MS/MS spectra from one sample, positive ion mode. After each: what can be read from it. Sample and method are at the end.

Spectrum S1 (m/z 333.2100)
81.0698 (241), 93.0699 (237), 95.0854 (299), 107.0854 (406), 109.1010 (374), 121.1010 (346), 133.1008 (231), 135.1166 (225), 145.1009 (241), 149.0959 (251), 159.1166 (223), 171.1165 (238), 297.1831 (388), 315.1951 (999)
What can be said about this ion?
By mass alone: 171.1165 C13H15+, 159.1166 C12H15+, 145.1009 C11H13+, 135.1166 C10H15+, 133.1008 C10H13+, 121.1010 C9H13+, 109.1010 C8H13+, 107.0854 C8H11+, 95.0854 C7H11+, 93.0699 C7H9+, 81.0698 C6H9+. No formula scored well. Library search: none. Eluted at 9.6 min.

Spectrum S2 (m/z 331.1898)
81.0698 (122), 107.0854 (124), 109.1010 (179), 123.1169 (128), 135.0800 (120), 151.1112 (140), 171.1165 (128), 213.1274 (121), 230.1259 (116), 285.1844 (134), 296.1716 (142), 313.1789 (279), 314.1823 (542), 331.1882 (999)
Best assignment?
The ion is C20H27O4+. Confidence 0.99. Eluted at 9.5 min.
Annotated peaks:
81.0698 C6H9+
107.0854 C8H11+
109.1010 C8H13+
123.1169 C9H15+
135.0800 C9H11O+
151.1112 C10H15O+
171.1165 C13H15+
213.1274 C15H17O+
285.1844 C19H25O2+ loss of CH2O2
313.1789 C20H25O3+ loss of H2O
331.1882 C20H27O4+ precursor

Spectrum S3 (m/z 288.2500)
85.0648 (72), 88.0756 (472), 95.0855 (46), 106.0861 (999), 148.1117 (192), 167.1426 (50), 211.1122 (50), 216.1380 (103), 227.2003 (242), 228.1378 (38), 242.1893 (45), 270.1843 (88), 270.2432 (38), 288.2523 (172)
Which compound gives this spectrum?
C16H34NO3+; most likely C16H33NO3 as [M+H]+. No structure assigned. Confidence 0.79. Eluted at 9.7 min.
Annotated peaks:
85.0648 C5H9O+
88.0756 C4H10NO+
95.0855 C7H11+
106.0861 C4H12NO2+
148.1117 C10H14N+
227.2003 C14H27O2+ loss of C2H7NO
288.2523 C16H34NO3+ precursor

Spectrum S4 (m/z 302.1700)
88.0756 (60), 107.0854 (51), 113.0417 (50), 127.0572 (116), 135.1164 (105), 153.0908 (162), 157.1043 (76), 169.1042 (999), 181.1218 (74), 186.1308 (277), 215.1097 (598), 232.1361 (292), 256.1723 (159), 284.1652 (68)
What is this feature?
By mass alone: 135.1164 C10H15+, 107.0854 C8H11+, 88.0756 C4H10NO+. No formula scored well. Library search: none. Eluted at 9.6 min.

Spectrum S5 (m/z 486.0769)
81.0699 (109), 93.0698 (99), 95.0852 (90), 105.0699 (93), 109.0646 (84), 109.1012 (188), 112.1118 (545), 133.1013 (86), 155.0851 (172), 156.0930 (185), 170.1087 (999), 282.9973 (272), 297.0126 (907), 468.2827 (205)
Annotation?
Mass differences fit C8H13NO5 to 282.9973. By mass alone: 155.0851 C12H11+, 133.1013 C10H13+, 112.1118 C7H14N+, 109.1012 C8H13+, 109.0646 C7H9O+, 105.0699 C8H9+, 95.0852 C7H11+, 93.0698 C7H9+, 81.0699 C6H9+. No formula scored well. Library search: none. Eluted at 9.6 min.

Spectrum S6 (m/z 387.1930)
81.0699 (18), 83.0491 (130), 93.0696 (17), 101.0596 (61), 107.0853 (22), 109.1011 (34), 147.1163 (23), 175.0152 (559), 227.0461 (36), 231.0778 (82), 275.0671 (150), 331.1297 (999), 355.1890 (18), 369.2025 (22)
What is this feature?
Tentative composition C21H27N2O5+. Confidence 0.75. Eluted at 9.5 min.
Annotated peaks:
83.0491 C5H7O+
101.0596 C5H9O2+
331.1297 C17H19N2O5+ loss of C4H8

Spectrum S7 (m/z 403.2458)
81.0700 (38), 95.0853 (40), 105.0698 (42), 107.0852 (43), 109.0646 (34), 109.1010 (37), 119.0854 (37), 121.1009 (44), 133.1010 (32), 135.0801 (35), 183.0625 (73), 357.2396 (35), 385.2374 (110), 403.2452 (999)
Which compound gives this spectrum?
C24H35O5+; most likely C24H34O5 as [M+H]+. No structure assigned. A better scan would help confirm this. Confidence 0.72. Eluted at 9.6 min.
Annotated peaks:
81.0700 C6H9+
95.0853 C7H11+
105.0698 C8H9+
107.0852 C8H11+
109.0646 C7H9O+
109.1010 C8H13+
119.0854 C9H11+
121.1009 C9H13+
133.1010 C10H13+
135.0801 C9H11O+
385.2374 C24H33O4+ loss of H2O
403.2452 C24H35O5+ precursor

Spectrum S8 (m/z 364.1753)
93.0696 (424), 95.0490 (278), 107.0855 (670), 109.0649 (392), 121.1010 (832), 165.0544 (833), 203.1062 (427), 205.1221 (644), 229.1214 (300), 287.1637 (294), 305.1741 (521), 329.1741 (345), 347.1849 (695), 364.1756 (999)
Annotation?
Tentative composition C19H26NO6+. Confidence 0.84. Eluted at 9.6 min.
Annotated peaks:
93.0696 C7H9+
95.0490 C6H7O+
107.0855 C8H11+
109.0649 C7H9O+
121.1010 C9H13+
165.0544 C9H9O3+
203.1062 C13H15O2+
205.1221 C13H17O2+
229.1214 C15H17O2+
287.1637 C18H23O3+ loss of CH3NO3
305.1741 C18H25O4+ loss of CHNO2
364.1756 C19H26NO6+ precursor

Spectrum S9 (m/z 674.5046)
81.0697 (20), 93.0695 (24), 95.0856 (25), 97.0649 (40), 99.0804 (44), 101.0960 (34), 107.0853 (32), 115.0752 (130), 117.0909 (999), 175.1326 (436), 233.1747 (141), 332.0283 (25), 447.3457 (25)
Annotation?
[M+NH4]+ of C33H68O12, probably PPG (11), CC(O)COC(C)COC(C)COC(C)COC(C)COC(C)COC(C)COC(C)COC(C)COC(C)COC(C)CO. Likely class: Organooxygen compounds. Confidence 0.71. Eluted at 9.6 min.
Annotated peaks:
99.0804 C6H11O+
115.0752 C6H11O2+
117.0909 C6H13O2+
175.1326 C9H19O3+
233.1747 C12H25O4+
Chance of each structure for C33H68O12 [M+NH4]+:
PPG (11), CC(O)COC(C)COC(C)COC(C)COC(C)COC(C)COC(C)COC(C)COC(C)COC(C)COC(C)CO: 0.71
none of these: 0.29

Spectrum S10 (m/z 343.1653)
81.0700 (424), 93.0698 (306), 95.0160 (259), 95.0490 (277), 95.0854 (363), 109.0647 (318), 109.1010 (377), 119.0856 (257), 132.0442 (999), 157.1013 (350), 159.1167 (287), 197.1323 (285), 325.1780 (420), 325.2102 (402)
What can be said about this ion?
C19H23N2O4+; most likely C19H22N2O4 as [M+H]+. No structure assigned. Likely class: Benzene and substituted derivatives. A better scan would help confirm this. Confidence 0.91. Eluted at 9.5 min.
Annotated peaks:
81.0700 C6H9+
93.0698 C7H9+
95.0490 C6H7O+
95.0854 C7H11+
109.0647 C7H9O+
109.1010 C8H13+
119.0856 C9H11+
132.0442 C8H6NO+
157.1013 C12H13+
159.1167 C12H15+
197.1323 C15H17+
Chance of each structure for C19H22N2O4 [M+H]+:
CCOC(=O)Nc1ccccc1Cc1ccccc1NC(=O)OCC: 0.16
CCOC(=O)Nc1ccc(Cc2ccc(NC(=O)OCC)cc2)cc1: 0.08
none of these: 0.76

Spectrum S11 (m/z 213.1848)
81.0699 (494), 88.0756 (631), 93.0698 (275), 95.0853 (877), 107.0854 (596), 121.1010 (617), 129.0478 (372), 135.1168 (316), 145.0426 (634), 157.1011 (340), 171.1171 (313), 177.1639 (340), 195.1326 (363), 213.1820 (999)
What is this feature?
The ion is C13H25O2+. A better scan would help confirm this. Eluted at 9.5 min.

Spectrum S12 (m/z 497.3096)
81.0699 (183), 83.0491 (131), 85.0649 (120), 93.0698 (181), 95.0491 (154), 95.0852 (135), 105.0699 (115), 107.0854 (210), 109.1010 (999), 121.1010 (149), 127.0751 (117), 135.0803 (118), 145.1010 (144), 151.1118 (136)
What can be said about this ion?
C27H45O8+; most likely C27H44O8 as [M+H]+. No structure assigned. Confidence 0.83. Eluted at 9.7 min.
Annotated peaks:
81.0699 C6H9+
83.0491 C5H7O+
85.0649 C5H9O+
93.0698 C7H9+
95.0491 C6H7O+
95.0852 C7H11+
105.0699 C8H9+
107.0854 C8H11+
109.1010 C8H13+
121.1010 C9H13+
127.0751 C7H11O2+
135.0803 C9H11O+
145.1010 C11H13+
151.1118 C10H15O+

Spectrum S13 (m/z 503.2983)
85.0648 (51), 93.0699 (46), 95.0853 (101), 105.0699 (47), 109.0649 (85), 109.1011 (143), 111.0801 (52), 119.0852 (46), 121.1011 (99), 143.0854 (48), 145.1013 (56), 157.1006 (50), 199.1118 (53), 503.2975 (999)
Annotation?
Tentative composition C27H44NaO7+. Confidence 0.78. Eluted at 9.5 min.
Annotated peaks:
85.0648 C5H9O+
93.0699 C7H9+
95.0853 C7H11+
105.0699 C8H9+
109.0649 C7H9O+
109.1011 C8H13+
111.0801 C7H11O+
119.0852 C9H11+
121.1011 C9H13+
143.0854 C11H11+
145.1013 C11H13+
157.1006 C12H13+
199.1118 C14H15O+
503.2975 C27H44NaO7+ precursor

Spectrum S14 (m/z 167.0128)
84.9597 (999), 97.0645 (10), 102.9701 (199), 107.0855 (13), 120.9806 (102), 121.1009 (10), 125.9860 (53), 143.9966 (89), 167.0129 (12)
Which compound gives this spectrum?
Reads as inorganic or metal-containing ion. Confidence 0.80. Eluted at 9.5 min.

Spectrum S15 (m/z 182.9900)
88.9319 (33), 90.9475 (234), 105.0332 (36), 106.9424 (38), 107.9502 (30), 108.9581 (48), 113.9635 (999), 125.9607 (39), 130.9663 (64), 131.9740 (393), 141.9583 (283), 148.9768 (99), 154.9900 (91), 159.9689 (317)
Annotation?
Reads as inorganic or metal-containing ion. Confidence 0.80. Eluted at 9.7 min.
